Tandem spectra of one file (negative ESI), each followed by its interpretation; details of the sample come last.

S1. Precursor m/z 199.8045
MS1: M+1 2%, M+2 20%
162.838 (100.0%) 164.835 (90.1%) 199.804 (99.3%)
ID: Likely inorganic or metal-containing ion. A better scan would help confirm this. Confidence 0.78. Observed at 17 s. Energy setting: 35.

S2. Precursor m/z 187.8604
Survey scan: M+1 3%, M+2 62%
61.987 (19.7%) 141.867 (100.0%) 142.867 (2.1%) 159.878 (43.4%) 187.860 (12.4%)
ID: Likely inorganic or metal-containing ion. Confidence 0.80. Observed at 57 s. Energy setting: 35.

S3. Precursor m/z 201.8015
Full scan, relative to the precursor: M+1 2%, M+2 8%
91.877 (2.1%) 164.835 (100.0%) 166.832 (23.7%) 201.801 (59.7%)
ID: Likely inorganic or metal-containing ion. Confidence 0.80. Observed at 66 s. Energy setting: 35.

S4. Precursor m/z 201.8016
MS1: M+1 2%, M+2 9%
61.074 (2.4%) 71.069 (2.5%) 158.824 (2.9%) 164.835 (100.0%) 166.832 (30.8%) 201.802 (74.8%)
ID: Likely inorganic or metal-containing ion. Confidence 0.65. Observed at 100 s. Energy setting: 35.

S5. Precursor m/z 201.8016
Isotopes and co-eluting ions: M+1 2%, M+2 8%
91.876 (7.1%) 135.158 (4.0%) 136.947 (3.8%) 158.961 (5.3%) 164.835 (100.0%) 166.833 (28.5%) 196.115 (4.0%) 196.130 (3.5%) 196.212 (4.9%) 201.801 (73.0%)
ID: Likely inorganic or metal-containing ion. Confidence 0.65. Observed at 183 s. Energy setting: 35.

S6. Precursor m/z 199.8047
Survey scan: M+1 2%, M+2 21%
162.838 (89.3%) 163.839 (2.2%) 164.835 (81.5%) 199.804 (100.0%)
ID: Likely inorganic or metal-containing ion. A better scan would help confirm this. Confidence 0.78. Observed at 281 s. Energy setting: 35.

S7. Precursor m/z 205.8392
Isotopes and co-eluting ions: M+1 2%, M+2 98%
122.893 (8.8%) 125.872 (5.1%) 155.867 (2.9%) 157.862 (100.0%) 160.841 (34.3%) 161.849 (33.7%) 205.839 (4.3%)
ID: Likely inorganic or metal-containing ion. Confidence 0.80. Observed at 288 s. Energy setting: 35.

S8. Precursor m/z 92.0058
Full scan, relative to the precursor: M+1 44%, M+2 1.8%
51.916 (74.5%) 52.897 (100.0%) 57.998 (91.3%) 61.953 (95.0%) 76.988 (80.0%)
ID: Likely inorganic or metal-containing ion. Confidence 0.65. Observed at 289 s. Energy setting: 35.

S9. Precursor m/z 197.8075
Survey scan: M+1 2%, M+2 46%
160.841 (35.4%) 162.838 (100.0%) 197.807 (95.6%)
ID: Likely inorganic or metal-containing ion. Confidence 0.65. Observed at 815 s. Energy setting: 35.

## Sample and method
Instrument: Thermo Q Exactive Orbitrap
Study design: Metabolite changes in the tectum of Xenopus laevis frogs were profiled after optic nerve crush injury, compared with sham surgery and uninjured controls. Tecta were collected 12 and 27 days after injury, with 3 tecta pooled per sample.
Preparation in this study: Tissue homogenized (Precellys) and serially extracted with 1:1 methanol/water then 8:1:1 acetonitrile/methanol/acetone; HILIC (Accucore Amide) on Vanquish UHPLC with Q Exactive Orbitrap, positive and negative mode.
Run details: run type: pooled QC; method: HILIC, negative ion mode; chromatography: HILIC; Thermo Accucore Amide HILIC (150 x 2.1mm, 2.6um); sample source: Tectum
Data set: Metabolomic analysis of Axon Regeneration in Xenopus laevis Tectum
Accession: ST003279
